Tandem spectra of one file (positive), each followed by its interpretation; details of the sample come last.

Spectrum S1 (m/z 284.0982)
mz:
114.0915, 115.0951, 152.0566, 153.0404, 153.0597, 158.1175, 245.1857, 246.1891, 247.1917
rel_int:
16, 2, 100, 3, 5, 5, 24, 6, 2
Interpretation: Mass differences fit C5H8O4 to 152.0566. Ion C10H14N5O5+, likely [M+H]+ of C10H13N5O5; structure open. RT 28 s.
Chance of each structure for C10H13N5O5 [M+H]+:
- Guanosine, Nc1nc2c(ncn2C2OC(CO)C(O)C2O)c(=O)[nH]1, p=0.30
- Crotonoside, Nc1nc(O)nc2c1ncn2C1OC(CO)C(O)C1O, p=0.03
- none of these, p=0.67

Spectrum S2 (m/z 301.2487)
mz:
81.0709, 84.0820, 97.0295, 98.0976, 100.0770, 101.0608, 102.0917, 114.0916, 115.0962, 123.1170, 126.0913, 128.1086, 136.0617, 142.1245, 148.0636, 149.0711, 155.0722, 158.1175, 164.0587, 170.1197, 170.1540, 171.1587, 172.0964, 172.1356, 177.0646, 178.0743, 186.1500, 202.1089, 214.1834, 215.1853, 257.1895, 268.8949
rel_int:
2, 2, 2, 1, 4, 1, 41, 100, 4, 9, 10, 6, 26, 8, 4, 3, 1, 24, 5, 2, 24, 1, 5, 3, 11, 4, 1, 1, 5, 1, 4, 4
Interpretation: Fragments with one fitting formula: 123.1170 C9H15+. Candidate ion formulas, none certain: C16H33N2O3+ (score 0.48, explains 62%). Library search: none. RT 40 s.

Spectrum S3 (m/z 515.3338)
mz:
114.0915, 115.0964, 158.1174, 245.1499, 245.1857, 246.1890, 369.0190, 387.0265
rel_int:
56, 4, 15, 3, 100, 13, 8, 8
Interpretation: Candidate ion formulas, none certain: C26H47N2O8+ (score 0.14, explains 67%). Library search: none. RT 49 s.

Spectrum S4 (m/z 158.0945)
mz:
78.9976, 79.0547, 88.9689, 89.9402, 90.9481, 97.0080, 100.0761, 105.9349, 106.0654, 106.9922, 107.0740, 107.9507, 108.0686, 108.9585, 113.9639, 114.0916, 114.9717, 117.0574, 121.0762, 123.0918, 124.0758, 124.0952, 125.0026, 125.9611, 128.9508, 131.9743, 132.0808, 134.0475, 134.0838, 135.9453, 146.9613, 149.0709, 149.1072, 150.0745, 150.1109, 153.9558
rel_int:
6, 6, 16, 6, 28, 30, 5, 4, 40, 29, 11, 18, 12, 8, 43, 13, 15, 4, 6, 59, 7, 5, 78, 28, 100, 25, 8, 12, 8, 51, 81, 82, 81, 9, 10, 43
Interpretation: Fragments with one fitting formula: 132.0808 C9H10N+, 106.0654 C7H8N+, 79.0547 C6H7+. No confident formula. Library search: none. RT 59 s.

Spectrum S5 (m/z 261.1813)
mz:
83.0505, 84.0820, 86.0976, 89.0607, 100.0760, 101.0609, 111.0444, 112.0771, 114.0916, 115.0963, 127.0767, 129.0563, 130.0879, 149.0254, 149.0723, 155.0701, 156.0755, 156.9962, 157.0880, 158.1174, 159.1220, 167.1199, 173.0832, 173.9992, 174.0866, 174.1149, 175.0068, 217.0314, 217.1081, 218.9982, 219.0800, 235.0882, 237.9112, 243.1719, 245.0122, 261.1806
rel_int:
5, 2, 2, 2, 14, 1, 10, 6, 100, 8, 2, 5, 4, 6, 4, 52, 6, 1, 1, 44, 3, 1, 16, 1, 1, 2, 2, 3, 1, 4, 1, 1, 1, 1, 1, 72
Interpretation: Ion formula C12H25N2O4+; adduct and structure open. A better scan would help confirm this. RT 71 s.

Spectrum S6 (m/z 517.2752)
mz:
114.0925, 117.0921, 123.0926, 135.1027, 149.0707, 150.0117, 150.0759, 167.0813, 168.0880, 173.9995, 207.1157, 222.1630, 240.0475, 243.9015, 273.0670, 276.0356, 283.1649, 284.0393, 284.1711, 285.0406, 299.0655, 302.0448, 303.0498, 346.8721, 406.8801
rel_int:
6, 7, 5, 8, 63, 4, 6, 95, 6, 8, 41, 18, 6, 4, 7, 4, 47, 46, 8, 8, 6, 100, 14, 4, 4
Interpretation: Fragments with one fitting formula: 135.1027 C6H15O3+, 117.0921 C6H13O2+, 114.0925 C6H12NO+. No confident formula. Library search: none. RT 118 s.

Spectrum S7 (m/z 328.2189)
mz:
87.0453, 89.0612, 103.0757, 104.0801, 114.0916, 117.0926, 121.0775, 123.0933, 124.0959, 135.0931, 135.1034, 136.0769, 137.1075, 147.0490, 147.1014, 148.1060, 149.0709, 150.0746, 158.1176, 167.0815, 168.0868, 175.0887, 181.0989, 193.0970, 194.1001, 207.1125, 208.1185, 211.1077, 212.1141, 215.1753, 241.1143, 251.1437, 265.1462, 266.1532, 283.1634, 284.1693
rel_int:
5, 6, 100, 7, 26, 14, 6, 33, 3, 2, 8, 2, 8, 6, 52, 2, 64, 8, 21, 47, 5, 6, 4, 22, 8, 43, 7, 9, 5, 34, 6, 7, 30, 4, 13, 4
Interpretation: Mass differences fit C2H7N to 283.1634. Fragments with one fitting formula: 137.1075 C8H13N2+. No confident formula. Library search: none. RT 135 s.

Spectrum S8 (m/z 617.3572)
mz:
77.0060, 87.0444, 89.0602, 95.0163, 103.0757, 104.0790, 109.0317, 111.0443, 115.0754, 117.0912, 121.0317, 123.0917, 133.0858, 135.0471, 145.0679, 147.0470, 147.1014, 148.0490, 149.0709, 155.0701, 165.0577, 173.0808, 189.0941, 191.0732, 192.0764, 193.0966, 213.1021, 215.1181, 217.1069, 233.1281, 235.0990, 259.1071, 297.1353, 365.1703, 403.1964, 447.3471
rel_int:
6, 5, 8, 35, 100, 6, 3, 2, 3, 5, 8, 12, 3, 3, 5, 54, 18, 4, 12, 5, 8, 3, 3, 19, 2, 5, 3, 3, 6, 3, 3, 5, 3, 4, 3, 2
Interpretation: Fragments with one fitting formula: 123.0917 C7H11N2+, 89.0602 C4H9O2+. No confident formula. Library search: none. RT 186 s.

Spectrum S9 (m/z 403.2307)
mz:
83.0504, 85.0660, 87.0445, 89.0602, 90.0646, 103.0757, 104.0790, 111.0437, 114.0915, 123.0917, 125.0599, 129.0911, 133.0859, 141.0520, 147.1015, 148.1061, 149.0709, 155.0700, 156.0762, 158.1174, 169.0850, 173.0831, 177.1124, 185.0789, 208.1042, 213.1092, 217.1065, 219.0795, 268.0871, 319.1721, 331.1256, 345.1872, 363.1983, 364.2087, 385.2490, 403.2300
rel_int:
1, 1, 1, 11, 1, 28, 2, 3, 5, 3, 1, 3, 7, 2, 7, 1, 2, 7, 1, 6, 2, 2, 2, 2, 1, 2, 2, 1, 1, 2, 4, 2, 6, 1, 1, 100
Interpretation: Best ion formula, uncertain: C18H36NaO8+. RT 225 s.

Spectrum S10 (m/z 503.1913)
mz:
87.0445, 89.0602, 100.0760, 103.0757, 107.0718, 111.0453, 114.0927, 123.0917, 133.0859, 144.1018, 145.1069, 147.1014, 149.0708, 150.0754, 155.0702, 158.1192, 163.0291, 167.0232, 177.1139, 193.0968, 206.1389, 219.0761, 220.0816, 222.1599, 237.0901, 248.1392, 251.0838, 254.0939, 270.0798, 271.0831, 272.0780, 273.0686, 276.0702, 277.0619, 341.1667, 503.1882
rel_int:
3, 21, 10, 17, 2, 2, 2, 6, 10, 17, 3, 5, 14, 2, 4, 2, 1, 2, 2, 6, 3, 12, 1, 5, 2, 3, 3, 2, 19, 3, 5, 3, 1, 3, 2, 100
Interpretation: Fragments with one fitting formula: 123.0917 C7H11N2+, 114.0927 C6H12NO+, 111.0453 C6H7O2+, 89.0602 C4H9O2+, 87.0445 C4H7O2+. Commonly read as 89.0602 (polyethylene glycol unit), though other structures fit. No confident formula. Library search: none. RT 237 s.

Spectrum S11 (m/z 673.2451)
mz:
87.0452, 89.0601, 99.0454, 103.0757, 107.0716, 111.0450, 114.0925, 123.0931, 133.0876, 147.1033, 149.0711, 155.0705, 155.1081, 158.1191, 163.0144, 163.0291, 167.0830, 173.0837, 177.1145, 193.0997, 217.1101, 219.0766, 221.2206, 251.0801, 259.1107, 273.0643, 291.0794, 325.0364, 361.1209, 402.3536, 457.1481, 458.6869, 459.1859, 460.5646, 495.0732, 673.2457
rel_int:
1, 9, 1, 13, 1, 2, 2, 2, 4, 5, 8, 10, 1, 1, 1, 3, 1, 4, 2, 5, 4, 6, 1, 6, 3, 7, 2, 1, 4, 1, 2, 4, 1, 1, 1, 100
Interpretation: Best ion formula, uncertain: C29H46KO15+. This ion alone may not settle the call. RT 266 s.

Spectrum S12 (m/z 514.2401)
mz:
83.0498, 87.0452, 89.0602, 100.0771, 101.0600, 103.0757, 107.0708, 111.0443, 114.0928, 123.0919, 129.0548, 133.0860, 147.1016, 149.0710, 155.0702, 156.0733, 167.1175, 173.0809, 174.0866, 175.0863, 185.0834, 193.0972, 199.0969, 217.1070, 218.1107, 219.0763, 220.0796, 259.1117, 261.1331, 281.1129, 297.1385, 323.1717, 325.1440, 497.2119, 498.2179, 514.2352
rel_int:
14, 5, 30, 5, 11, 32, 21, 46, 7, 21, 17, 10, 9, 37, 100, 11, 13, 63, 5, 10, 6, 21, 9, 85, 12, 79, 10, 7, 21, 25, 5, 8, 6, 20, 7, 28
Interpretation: Best ion formula, uncertain: C23H36N3O10+. RT 270 s.

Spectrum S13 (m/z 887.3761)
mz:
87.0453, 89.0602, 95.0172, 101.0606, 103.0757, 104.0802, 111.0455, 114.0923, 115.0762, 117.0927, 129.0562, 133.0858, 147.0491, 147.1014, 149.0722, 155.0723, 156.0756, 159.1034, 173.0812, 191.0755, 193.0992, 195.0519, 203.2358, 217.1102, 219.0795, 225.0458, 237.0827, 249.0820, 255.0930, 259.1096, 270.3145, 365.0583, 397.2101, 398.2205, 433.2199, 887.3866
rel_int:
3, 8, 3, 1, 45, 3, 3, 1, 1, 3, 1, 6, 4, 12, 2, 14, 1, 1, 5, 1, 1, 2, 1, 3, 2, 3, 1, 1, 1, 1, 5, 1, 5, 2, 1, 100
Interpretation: Fragments with one fitting formula: 111.0455 C6H7O2+, 89.0602 C4H9O2+, 87.0453 C4H7O2+. Commonly read as 89.0602 (polyethylene glycol unit), though other structures fit. No confident formula. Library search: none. RT 359 s.

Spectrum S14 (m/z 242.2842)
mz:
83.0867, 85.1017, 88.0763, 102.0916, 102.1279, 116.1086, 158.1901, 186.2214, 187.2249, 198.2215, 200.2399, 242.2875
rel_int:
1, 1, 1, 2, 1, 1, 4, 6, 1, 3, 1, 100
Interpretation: Mass differences fit C4H8 to 186.2214. Fragments with one fitting formula: 158.1901 C10H24N+, 102.1279 C6H16N+, 85.1017 C6H13+. Candidate ion formulas, none certain: C16H36N+ (score 0.80, explains 65%). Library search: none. RT 420 s.

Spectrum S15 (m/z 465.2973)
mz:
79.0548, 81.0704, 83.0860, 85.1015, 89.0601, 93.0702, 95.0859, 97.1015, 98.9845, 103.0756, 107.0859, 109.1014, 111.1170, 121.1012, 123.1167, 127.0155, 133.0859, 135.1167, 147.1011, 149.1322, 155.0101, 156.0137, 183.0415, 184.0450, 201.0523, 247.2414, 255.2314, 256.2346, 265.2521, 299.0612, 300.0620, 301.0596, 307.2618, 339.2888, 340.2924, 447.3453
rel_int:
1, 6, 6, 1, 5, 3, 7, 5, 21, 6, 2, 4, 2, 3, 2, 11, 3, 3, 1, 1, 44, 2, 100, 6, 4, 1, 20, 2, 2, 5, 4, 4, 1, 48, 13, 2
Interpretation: Tentatively CCCCCCCCC=CCCCCCCCC(=O)OCC(O)COP(=O)(O)OCC or a related isomer (C23H45O7P, [M+H]+). RT 449 s.
Chance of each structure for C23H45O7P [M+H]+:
- CCCCCCCCC=CCCCCCCCC(=O)OCC(O)COP(=O)(O)OCC, p=0.50
- CCCCCCCCC=CCCCCCCCC(=O)OCC(O)COP(=O)(OC)OC, p=0.10
- none of these, p=0.40

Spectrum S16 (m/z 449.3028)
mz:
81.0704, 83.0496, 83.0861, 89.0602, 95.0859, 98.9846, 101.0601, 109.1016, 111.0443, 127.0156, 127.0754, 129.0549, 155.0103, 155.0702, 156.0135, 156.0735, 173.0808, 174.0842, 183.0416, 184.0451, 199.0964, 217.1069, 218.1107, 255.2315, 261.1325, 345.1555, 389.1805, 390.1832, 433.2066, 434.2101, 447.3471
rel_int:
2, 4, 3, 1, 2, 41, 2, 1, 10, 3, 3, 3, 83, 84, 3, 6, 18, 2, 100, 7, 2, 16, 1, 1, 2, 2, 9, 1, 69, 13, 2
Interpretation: Best ion formula, uncertain: C23H46O6P+. RT 508 s.

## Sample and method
Source: Homo sapiens
MS platform: Q Exactive
Study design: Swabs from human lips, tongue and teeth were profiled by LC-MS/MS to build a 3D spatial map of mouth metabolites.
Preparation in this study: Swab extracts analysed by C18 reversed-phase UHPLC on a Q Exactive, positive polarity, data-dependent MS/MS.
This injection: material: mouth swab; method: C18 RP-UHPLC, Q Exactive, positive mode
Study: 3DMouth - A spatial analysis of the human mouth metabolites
Keywords: Human, Swab, Mouth, Teeth
